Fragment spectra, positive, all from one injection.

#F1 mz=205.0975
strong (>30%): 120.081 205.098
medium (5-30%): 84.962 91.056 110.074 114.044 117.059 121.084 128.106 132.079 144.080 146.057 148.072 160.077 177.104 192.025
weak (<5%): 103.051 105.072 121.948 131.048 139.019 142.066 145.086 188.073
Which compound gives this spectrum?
Ion C11H13N2O2+, likely [M+H]+ of C11H12N2O2; structure open. A better scan would help confirm this. (p = 0.92). Eluted at 87 s.
Candidates for C11H12N2O2 [M+H]+, with the chance of each: O=C1CNC(=O)C(Cc2ccccc2)N1 0.38 | 5-benzyl-1,3-diazinane-4,6-dione, O=C1NCNC(=O)C1Cc1ccccc1 0.03 | other 0.59

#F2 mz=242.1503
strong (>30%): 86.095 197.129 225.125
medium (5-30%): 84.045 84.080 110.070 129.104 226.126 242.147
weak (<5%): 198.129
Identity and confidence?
Losses from the precursor: NH3 to 225.125, CH3NO to 197.129. [M+H]+ of C11H19N3O3; a weak lead is CC(C)CC1NC(=O)C(CCC(N)=O)NC1=O or something close to it. Likely class: Carboxylic acids and derivatives. (p = 0.60). Eluted at 80 s.
Candidates for C11H19N3O3 [M+H]+, with the chance of each: CC(C)CC1NC(=O)C(CCC(N)=O)NC1=O 0.60 | 3-(5-butan-2-yl-3,6-dioxopiperazin-2-yl)propanamide, CCC(C)C1NC(=O)C(CCC(N)=O)NC1=O (in silico) 0.03 | other 0.37

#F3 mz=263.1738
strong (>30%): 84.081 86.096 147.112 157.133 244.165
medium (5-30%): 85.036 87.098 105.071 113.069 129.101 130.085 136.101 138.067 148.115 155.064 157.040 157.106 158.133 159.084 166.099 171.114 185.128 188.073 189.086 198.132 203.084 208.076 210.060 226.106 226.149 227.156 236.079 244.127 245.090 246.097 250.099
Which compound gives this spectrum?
Losses from the precursor: C6H6 to 185.128. Low-mass fragments fit 86.096 C5H12N+, 84.081 C5H10N+. Eluted at 80 s.

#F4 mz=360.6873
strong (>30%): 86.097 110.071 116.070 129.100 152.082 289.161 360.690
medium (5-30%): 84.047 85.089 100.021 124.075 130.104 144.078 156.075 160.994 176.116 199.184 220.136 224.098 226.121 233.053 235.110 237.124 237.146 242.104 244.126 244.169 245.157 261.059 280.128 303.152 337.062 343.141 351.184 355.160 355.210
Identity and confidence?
Low-mass fragments fit 116.070 C5H10NO2+, 86.097 C5H12N+. Eluted at 85 s.

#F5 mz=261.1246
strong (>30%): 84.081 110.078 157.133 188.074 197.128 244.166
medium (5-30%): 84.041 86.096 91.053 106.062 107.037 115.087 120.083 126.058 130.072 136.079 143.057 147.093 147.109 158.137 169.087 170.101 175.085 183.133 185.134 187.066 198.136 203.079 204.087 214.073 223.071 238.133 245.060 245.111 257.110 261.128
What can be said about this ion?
Best ion formula, uncertain: C14H17N2O3+. A better scan would help confirm this. Eluted at 80 s.

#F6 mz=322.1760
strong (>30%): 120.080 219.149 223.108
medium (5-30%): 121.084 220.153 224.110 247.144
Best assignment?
Losses from the precursor: C2H5NO2 to 247.144. [M+H]+ of C16H23N3O4; probably Val-Phe-Gly, CC(C)C(N)C(=O)NC(Cc1ccccc1)C(=O)NCC(=O)O or a near isomer. Likely class: Polypeptides. (p = 0.79). Eluted at 83 s.
Candidates for C16H23N3O4 [M+H]+, with the chance of each: Val-Phe-Gly, CC(C)C(N)C(=O)NC(Cc1ccccc1)C(=O)NCC(=O)O 0.79 | other 0.21

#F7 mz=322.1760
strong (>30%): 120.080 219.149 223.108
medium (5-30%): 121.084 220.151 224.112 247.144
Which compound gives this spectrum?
Losses from the precursor: C2H5NO2 to 247.144. [M+H]+ of C16H23N3O4; probably Val-Phe-Gly, CC(C)C(N)C(=O)NC(Cc1ccccc1)C(=O)NCC(=O)O or a near isomer. Likely class: Polypeptides. (p = 0.79). Eluted at 81 s.
Candidates for C16H23N3O4 [M+H]+, with the chance of each: Val-Phe-Gly, CC(C)C(N)C(=O)NC(Cc1ccccc1)C(=O)NCC(=O)O 0.79 | other 0.21

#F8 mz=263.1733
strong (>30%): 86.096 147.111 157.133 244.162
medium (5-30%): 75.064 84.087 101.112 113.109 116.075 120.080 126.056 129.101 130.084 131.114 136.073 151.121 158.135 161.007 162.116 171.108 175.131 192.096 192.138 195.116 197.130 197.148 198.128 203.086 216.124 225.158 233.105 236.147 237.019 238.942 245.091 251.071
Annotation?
Low-mass fragments fit 147.111 C6H15N2O2+, 126.056 C6H8NO2+, 86.096 C5H12N+. Eluted at 81 s.

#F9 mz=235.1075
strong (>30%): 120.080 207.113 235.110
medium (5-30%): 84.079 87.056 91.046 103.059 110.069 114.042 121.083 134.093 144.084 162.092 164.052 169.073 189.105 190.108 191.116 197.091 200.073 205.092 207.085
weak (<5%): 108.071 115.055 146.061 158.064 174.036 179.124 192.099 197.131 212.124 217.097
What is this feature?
Losses from the precursor: CO to 207.113. Low-mass fragments fit 87.056 C3H7N2O+. Ranked ion formulas (unconfirmed): C12H15N2O3+ 0.89. If right, neutral C12H14N2O3, [M+H]+. Eluted at 82 s.

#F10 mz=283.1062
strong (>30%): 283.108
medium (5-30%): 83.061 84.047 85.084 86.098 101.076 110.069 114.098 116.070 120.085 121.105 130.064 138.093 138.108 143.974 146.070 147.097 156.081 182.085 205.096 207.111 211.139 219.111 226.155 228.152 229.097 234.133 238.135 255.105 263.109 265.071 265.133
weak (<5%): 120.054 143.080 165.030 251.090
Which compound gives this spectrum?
Low-mass fragments fit 156.081 C11H10N+, 138.093 C8H12NO+, 116.070 C5H10NO2+, 86.098 C5H12N+, 83.061 C4H7N2+. Eluted at 89 s.

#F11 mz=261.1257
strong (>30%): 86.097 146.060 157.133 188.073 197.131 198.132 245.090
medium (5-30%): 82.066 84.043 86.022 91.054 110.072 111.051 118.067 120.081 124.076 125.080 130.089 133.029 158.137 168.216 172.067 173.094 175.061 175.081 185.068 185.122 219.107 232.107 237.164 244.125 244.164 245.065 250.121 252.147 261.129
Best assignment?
Best ion formula, uncertain: C14H17N2O3+. A better scan would help confirm this. Eluted at 79 s.

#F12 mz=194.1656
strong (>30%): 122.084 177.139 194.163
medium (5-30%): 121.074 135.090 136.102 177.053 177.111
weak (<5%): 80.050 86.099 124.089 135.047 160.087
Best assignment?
Losses from the precursor: NH3 to 177.139. Ion C11H20N3+, likely [M+H]+ of C11H19N3; structure open. Likely class: Diazines. (p = 0.86). Eluted at 88 s.

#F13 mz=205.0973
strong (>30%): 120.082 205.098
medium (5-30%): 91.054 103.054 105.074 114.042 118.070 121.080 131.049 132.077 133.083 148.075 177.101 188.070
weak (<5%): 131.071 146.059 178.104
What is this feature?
Losses from the precursor: CO to 177.101. [M+H]+ of C11H12N2O2; a weak lead is O=C1CNC(=O)C(Cc2ccccc2)N1 or something close to it. Likely class: Carboxylic acids and derivatives. (p = 0.55). Eluted at 86 s.
Candidates for C11H12N2O2 [M+H]+, with the chance of each: O=C1CNC(=O)C(Cc2ccccc2)N1 0.55 | other 0.45

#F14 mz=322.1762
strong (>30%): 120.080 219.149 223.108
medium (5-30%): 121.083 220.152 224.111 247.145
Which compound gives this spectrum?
Losses from the precursor: C2H5NO2 to 247.145. [M+H]+ of C16H23N3O4; probably Val-Phe-Gly, CC(C)C(N)C(=O)NC(Cc1ccccc1)C(=O)NCC(=O)O or a near isomer. Likely class: Polypeptides. (p = 0.79). Eluted at 82 s.
Candidates for C16H23N3O4 [M+H]+, with the chance of each: Val-Phe-Gly, CC(C)C(N)C(=O)NC(Cc1ccccc1)C(=O)NCC(=O)O 0.79 | other 0.21

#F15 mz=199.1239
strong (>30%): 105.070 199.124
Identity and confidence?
The ion is C13H15N2+. A better scan would help confirm this. (p = 0.98). Eluted at 90 s.
Candidates, with the chance of each: 1-[(3-methylphenyl)methyl]pyridin-1-ium-2-amine, Cc1cccc(C[n+]2ccccc2N)c1 as [M]+ 0.43 | 1-[(3-methylphenyl)methyl]pyridin-4-imine, Cc1cccc(Cn2ccc(=N)cc2)c1 as [M+H]+ 0.14 | other 0.43

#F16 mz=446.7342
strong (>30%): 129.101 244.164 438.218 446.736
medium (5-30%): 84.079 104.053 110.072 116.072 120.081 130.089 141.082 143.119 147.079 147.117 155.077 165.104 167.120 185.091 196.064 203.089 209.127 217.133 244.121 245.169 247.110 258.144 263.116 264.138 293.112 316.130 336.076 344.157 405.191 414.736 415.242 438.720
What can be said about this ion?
Low-mass fragments fit 147.117 C11H15+, 143.119 C7H15N2O+, 120.081 C8H10N+, 84.079 C5H10N+. Eluted at 80 s.

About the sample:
Study organism: Escherichia coli
Instrument: maXis 4G
Extract: solid-phase extraction, methanol eluate
Medium: tryptic soy broth
Material: culture supernatant
Data set: AMG Bloom Attack
